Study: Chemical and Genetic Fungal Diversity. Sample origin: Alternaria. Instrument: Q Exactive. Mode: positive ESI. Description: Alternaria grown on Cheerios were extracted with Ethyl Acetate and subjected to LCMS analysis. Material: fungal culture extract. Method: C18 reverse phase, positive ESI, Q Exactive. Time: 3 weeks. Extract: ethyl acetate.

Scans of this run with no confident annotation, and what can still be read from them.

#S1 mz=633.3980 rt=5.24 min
69.0335	3.58
71.0854	12.65 [C5H11+]
81.0697	3.32
93.0697	3.27
109.1010	10.85 [C8H13+]
121.1009	30.25
139.1115	77.98 [C9H15O+]
140.1148	3.95
232.0991	3.76
315.2316	3.63
353.2469	3.96
383.2570	4.71 [C25H35O3+]
423.3247	27.86 [C29H43O2+]
424.3282	4.34
435.3246	4.19 [C30H43O2+ (loss of C6H14O7)]
453.3353	100.00 [C30H45O3+ (loss of C6H12O6)]
454.3389	17.38
Call: Tentative composition C36H57O9+. Confidence 0.90.

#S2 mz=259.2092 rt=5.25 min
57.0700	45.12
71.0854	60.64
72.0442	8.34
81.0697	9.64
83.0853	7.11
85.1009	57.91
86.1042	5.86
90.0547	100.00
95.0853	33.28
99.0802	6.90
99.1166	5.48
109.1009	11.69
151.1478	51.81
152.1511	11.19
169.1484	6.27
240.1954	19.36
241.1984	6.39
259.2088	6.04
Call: Fragments with one fitting formula: 99.1166 C7H15+, 99.0802 C6H11O+, 85.1009 C6H13+, 83.0853 C6H11+, 71.0854 C5H11+, 57.0700 C4H9+.

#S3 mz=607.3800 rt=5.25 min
86.0962	52.10 [C5H12N+]
157.1331	15.93 [C8H17N2O+]
181.1330	45.61 [C10H17N2O+]
185.1280	15.26 [C9H17N2O2+]
209.1280	26.49 [C11H17N2O2+]
225.1955	21.72 [C13H25N2O+]
253.1905	12.57 [C14H25N2O2+]
282.1804	100.00 [C14H24N3O3+]
310.1752	41.87 [C15H24N3O4+]
322.2114	18.40 [C17H28N3O3+]
350.2426	16.27 [C19H32N3O3+]
378.2374	17.99 [C20H32N3O4+]
393.2486	12.13 [C20H33N4O4+]
423.2588	17.38 [C21H35N4O5+ (loss of C9H16N2O2)]
466.3008	9.86 [C23H40N5O5+ (loss of C7H11NO2)]
494.2959	21.36 [C24H40N5O6+ (loss of C6H11NO)]
579.3841	16.35 [C29H51N6O6+ (loss of CO)]
589.3685	8.62 [C30H49N6O6+ (loss of H2O)]
Call: [M+H]+ of C30H50N6O7; a weak lead is fusahexin, CC(C)CC1NC(=O)C(C)NC(=O)C(CC(C)C)NC(=O)C(CC(C)C)NC(=O)C2CCC3OC(C)C(NC1=O)C(=O)N32 or something close to it. Likely class: Carboxylic acids and derivatives. Confidence 0.52.
Chance of each structure for C30H50N6O7 [M+H]+: fusahexin, CC(C)CC1NC(=O)C(C)NC(=O)C(CC(C)C)NC(=O)C(CC(C)C)NC(=O)C2CCC3OC(C)C(NC1=O)C(=O)N32, p=39%; something else, p=61%

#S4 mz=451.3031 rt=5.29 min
67.0542	29.35 [C5H7+]
71.0490	51.12 [C4H7O+]
79.0541	24.54 [C6H7+]
81.0697	48.83 [C6H9+]
93.0697	30.22 [C7H9+]
95.0489	58.15 [C6H7O+]
95.0854	30.88 [C7H11+]
97.0646	68.51 [C6H9O+]
105.0696	31.42 [C8H9+]
107.0853	66.94 [C8H11+]
111.0801	27.88 [C7H11O+]
119.0853	22.45 [C9H11+]
123.0802	24.22 [C8H11O+]
131.0853	33.79 [C10H11+]
145.1009	36.43 [C11H13+]
147.1164	50.29 [C11H15+]
191.1425	100.00 [C13H19O+]
209.1530	30.62 [C13H21O2+]
Call: C26H43O6+; most likely C26H42O6 as [M+H]+. No structure assigned. This ion alone may not settle the call. Confidence 0.89.

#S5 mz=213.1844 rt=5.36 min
55.0544	15.03 [C4H7+ (loss of C9H18O2)]
57.0700	50.05 [C4H9+ (loss of C9H16O2)]
67.0542	21.50 [C5H7+ (loss of C8H18O2)]
69.0698	35.86 [C5H9+ (loss of C8H16O2)]
71.0490	53.27 [C4H7O+ (loss of C9H18O)]
81.0697	26.56 [C6H9+ (loss of C7H16O2)]
83.0853	18.53 [C6H11+ (loss of C7H14O2)]
85.0645	64.99 [C5H9O+ (loss of C8H16O)]
93.0696	14.73 [C7H9+ (loss of C6H16O2)]
95.0853	50.24 [C7H11+ (loss of C6H14O2)]
97.1010	17.77 [C7H13+ (loss of C6H12O2)]
107.0852	16.04 [C8H11+ (loss of C5H14O2)]
109.1009	22.05 [C8H13+ (loss of C5H12O2)]
121.1008	20.18
135.1164	15.87 [C10H15+ (loss of C3H10O2)]
172.0963	100.00
177.1633	24.94 [C13H21+ (loss of 2 H2O)]
195.1739	21.57 [C13H23O+ (loss of H2O)]
Call: C13H25O2+; most likely C13H24O2 as [M+H]+. No structure assigned. Confidence 0.87.
Chance of each structure for C13H24O2 [M+H]+: CCCCC(=O)CCCCCCC(C)=O (in silico), p=7%; something else, p=93%

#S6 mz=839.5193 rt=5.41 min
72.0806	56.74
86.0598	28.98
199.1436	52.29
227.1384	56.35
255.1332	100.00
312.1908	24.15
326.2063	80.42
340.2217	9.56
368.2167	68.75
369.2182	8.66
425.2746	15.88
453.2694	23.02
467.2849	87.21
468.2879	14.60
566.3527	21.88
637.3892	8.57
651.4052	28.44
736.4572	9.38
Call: Fragments with one fitting formula: 86.0598 C4H8NO+, 72.0806 C4H10N+.

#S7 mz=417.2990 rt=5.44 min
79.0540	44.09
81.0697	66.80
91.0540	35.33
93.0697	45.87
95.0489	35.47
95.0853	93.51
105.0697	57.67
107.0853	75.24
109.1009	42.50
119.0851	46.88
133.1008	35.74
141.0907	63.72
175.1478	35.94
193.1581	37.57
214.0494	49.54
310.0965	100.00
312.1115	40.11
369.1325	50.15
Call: Fragments with one fitting formula: 141.0907 C8H13O2+, 133.1008 C10H13+, 119.0851 C9H11+, 109.1009 C8H13+, 107.0853 C8H11+, 105.0697 C8H9+, 95.0853 C7H11+, 95.0489 C6H7O+, 93.0697 C7H9+, 91.0540 C7H7+, 81.0697 C6H9+, 79.0540 C6H7+. Commonly read as 91.0540 (benzyl or tropylium), though other structures fit.

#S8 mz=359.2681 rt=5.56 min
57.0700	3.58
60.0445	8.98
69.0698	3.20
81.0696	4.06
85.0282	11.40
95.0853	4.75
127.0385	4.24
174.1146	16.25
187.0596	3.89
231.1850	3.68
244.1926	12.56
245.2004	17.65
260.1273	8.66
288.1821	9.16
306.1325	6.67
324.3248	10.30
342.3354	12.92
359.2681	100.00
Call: Fragments with one fitting formula: 127.0385 C6H7O3+, 95.0853 C7H11+, 85.0282 C4H5O2+, 81.0696 C6H9+, 69.0698 C5H9+, 60.0445 C2H6NO+, 57.0700 C4H9+.
